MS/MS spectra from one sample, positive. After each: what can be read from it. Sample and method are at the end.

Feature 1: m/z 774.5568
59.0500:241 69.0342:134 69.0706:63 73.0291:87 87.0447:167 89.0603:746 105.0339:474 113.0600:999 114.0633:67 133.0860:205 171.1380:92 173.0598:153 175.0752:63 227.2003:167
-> Small ions: 113.0600 C6H9O2+, 89.0603 C4H9O2+, 87.0447 C4H7O2+, 73.0291 C3H5O2+, 69.0706 C5H9+, 69.0342 C4H5O+, 59.0500 C3H7O+. No confident formula. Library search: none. RT = 24.8 min

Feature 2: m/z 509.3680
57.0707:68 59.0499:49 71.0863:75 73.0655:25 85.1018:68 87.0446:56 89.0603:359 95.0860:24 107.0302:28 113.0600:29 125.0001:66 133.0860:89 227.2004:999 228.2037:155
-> Small ions: 89.0603 C4H9O2+, 87.0446 C4H7O2+, 85.1018 C6H13+, 71.0863 C5H11+, 57.0707 C4H9+. No confident formula. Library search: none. RT = 24.8 min

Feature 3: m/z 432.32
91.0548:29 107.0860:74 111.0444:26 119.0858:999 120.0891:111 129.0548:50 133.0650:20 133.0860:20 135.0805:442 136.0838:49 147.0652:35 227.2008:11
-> Small ions: 119.0858 C9H11+, 107.0860 C8H11+. No confident formula. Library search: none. RT = 24.8 min

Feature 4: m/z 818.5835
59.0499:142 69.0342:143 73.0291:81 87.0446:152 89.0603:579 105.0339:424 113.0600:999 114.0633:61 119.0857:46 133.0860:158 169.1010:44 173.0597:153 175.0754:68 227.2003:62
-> Small ions: 113.0600 C6H9O2+, 89.0603 C4H9O2+, 87.0446 C4H7O2+, 73.0291 C3H5O2+, 69.0342 C4H5O+, 59.0499 C3H7O+. No confident formula. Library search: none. RT = 24.8 min

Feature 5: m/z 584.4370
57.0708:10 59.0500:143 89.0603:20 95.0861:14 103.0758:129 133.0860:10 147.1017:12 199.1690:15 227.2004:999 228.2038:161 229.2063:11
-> Small ions: 103.0758 C5H11O2+, 59.0500 C3H7O+. No confident formula. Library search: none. RT = 24.8 min

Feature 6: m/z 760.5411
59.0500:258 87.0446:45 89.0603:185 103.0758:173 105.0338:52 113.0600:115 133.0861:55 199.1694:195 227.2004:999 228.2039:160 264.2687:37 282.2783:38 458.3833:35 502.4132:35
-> Small ions: 113.0600 C6H9O2+, 103.0758 C5H11O2+, 89.0603 C4H9O2+, 59.0500 C3H7O+. No confident formula. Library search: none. RT = 24.8 min

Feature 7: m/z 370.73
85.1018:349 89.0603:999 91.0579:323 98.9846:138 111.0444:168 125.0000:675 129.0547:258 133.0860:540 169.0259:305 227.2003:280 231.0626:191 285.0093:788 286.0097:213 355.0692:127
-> Small ions: 111.0444 C6H7O2+, 89.0603 C4H9O2+, 85.1018 C6H13+. No confident formula. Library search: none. RT = 24.8 min

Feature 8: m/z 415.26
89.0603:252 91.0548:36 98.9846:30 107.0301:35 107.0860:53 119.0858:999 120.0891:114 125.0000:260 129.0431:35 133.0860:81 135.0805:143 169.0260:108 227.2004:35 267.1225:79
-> Small ions: 119.0858 C9H11+, 107.0860 C8H11+, 89.0603 C4H9O2+. No confident formula. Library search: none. RT = 24.8 min

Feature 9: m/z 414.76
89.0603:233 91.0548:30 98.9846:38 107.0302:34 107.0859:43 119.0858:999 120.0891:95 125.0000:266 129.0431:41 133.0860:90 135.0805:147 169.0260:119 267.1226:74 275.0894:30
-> Small ions: 119.0858 C9H11+, 89.0603 C4H9O2+. No confident formula. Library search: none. RT = 24.9 min

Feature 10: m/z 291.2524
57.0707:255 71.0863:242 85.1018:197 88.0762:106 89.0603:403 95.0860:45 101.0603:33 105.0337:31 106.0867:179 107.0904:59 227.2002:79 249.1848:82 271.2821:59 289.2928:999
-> Small ions: 89.0603 C4H9O2+, 88.0762 C4H10NO+, 85.1018 C6H13+, 71.0863 C5H11+, 57.0707 C4H9+. No confident formula. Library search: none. RT = 24.9 min

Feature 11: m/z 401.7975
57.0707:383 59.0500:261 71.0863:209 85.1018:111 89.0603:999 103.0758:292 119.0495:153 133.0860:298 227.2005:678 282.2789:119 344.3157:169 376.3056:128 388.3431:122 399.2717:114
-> Small ions: 103.0758 C5H11O2+, 89.0603 C4H9O2+, 85.1018 C6H13+, 71.0863 C5H11+, 59.0500 C3H7O+, 57.0707 C4H9+. No confident formula. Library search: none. RT = 24.9 min

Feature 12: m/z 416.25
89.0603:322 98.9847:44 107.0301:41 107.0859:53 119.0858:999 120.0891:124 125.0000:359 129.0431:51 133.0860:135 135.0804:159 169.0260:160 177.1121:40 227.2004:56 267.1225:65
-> Small ions: 119.0858 C9H11+, 107.0859 C8H11+, 89.0603 C4H9O2+. No confident formula. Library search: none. RT = 24.9 min

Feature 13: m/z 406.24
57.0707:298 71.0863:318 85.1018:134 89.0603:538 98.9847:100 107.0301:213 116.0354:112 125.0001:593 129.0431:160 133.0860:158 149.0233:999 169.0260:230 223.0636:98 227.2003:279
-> Small ions: 116.0354 C4H6NO3+, 89.0603 C4H9O2+, 85.1018 C6H13+, 71.0863 C5H11+, 57.0707 C4H9+. No confident formula. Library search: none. RT = 24.9 min

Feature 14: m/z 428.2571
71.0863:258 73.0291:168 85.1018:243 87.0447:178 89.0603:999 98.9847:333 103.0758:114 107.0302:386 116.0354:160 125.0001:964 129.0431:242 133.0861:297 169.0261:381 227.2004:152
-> Small ions: 116.0354 C4H6NO3+, 103.0758 C5H11O2+, 89.0603 C4H9O2+, 87.0447 C4H7O2+, 85.1018 C6H13+, 73.0291 C3H5O2+, 71.0863 C5H11+. No confident formula. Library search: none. RT = 24.9 min

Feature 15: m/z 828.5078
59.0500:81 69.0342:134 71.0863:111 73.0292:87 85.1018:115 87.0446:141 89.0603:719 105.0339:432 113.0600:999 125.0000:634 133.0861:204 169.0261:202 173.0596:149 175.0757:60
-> Small ions: 113.0600 C6H9O2+, 89.0603 C4H9O2+, 87.0446 C4H7O2+, 85.1018 C6H13+, 73.0292 C3H5O2+, 71.0863 C5H11+, 69.0342 C4H5O+, 59.0500 C3H7O+. No confident formula. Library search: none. RT = 24.9 min

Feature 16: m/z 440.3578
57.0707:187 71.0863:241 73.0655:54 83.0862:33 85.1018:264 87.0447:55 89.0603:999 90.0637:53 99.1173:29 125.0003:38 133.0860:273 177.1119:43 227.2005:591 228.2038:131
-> Small ions: 89.0603 C4H9O2+, 87.0447 C4H7O2+, 85.1018 C6H13+, 73.0655 C4H9O+, 71.0863 C5H11+, 57.0707 C4H9+. No confident formula. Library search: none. RT = 24.9 min

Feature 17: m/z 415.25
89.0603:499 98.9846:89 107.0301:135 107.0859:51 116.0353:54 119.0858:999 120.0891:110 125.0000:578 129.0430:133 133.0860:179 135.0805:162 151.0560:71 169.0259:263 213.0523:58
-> Small ions: 119.0858 C9H11+, 116.0353 C4H6NO3+, 107.0859 C8H11+, 89.0603 C4H9O2+. No confident formula. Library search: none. RT = 24.9 min

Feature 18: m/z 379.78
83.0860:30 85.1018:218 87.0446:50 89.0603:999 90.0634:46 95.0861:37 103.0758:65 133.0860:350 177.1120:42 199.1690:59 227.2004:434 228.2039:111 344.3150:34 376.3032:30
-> Small ions: 103.0758 C5H11O2+, 89.0603 C4H9O2+, 85.1018 C6H13+. No confident formula. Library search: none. RT = 24.9 min

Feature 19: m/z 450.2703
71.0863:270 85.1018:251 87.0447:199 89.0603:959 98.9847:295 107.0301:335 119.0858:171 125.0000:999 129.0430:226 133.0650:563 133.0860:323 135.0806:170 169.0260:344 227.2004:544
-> Small ions: 119.0858 C9H11+, 89.0603 C4H9O2+, 87.0447 C4H7O2+, 85.1018 C6H13+, 71.0863 C5H11+. No confident formula. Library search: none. RT = 24.9 min

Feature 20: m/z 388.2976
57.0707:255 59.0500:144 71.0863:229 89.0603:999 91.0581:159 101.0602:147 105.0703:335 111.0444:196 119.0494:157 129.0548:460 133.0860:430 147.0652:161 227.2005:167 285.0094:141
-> Small ions: 111.0444 C6H7O2+, 105.0703 C8H9+, 101.0602 C5H9O2+, 89.0603 C4H9O2+, 71.0863 C5H11+, 59.0500 C3H7O+, 57.0707 C4H9+. No confident formula. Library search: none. RT = 24.9 min

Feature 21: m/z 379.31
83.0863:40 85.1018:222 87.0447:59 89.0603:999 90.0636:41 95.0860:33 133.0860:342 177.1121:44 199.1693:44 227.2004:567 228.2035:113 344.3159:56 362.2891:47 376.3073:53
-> Small ions: 89.0603 C4H9O2+, 87.0447 C4H7O2+, 85.1018 C6H13+. No confident formula. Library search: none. RT = 24.9 min

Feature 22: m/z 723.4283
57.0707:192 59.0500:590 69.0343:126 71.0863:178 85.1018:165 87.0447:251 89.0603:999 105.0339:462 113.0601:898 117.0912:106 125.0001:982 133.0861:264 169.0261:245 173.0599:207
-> Small ions: 117.0912 C6H13O2+, 113.0601 C6H9O2+, 89.0603 C4H9O2+, 87.0447 C4H7O2+, 85.1018 C6H13+, 71.0863 C5H11+, 69.0343 C4H5O+, 59.0500 C3H7O+, 57.0707 C4H9+. No confident formula. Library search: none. RT = 25.0 min

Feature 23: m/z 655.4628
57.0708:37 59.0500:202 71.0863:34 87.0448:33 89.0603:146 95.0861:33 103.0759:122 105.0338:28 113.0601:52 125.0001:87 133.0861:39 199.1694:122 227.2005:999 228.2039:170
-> Small ions: 113.0601 C6H9O2+, 103.0759 C5H11O2+, 89.0603 C4H9O2+, 59.0500 C3H7O+. No confident formula. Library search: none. RT = 25.0 min

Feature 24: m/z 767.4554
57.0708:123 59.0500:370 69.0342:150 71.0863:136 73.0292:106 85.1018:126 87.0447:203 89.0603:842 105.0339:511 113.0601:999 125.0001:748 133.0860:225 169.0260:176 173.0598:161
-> Small ions: 113.0601 C6H9O2+, 89.0603 C4H9O2+, 87.0447 C4H7O2+, 85.1018 C6H13+, 73.0292 C3H5O2+, 71.0863 C5H11+, 69.0342 C4H5O+, 59.0500 C3H7O+, 57.0708 C4H9+. No confident formula. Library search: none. RT = 25.0 min

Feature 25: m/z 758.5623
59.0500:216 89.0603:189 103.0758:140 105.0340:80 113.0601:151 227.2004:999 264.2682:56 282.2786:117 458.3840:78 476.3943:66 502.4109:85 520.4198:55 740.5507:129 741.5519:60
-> Small ions: 113.0601 C6H9O2+, 103.0758 C5H11O2+, 89.0603 C4H9O2+, 59.0500 C3H7O+. No confident formula. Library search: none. RT = 25.0 min

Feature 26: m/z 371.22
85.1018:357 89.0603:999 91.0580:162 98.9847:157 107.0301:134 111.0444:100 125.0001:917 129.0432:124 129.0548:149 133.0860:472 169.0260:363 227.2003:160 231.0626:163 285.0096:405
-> Small ions: 111.0444 C6H7O2+, 89.0603 C4H9O2+, 85.1018 C6H13+. No confident formula. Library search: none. RT = 25.0 min

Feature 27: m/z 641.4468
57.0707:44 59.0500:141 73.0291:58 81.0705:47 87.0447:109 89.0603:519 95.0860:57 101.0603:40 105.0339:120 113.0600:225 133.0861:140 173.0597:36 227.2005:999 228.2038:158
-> Small ions: 113.0600 C6H9O2+, 95.0860 C7H11+, 89.0603 C4H9O2+, 87.0447 C4H7O2+, 73.0291 C3H5O2+, 59.0500 C3H7O+. No confident formula. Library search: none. RT = 25.0 min

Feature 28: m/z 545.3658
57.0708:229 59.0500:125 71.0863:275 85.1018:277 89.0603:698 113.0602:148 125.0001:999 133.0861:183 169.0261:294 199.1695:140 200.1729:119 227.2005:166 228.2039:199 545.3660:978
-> Small ions: 113.0602 C6H9O2+, 89.0603 C4H9O2+, 85.1018 C6H13+, 71.0863 C5H11+, 59.0500 C3H7O+, 57.0708 C4H9+. No confident formula. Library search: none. RT = 25.1 min

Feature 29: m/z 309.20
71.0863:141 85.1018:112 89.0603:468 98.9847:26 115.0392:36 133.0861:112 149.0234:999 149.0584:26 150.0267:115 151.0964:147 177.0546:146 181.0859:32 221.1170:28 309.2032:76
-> Small ions: 89.0603 C4H9O2+, 85.1018 C6H13+, 71.0863 C5H11+. No confident formula. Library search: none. RT = 25.1 min

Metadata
Source: Theonella swinhoei
Instrument: Q Exactive
Study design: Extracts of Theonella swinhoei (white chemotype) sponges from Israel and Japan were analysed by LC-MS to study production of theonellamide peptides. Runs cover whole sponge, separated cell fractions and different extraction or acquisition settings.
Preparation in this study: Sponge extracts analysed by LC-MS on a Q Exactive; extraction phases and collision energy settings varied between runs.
Data set: Theonella swinhoei (white chemotype)
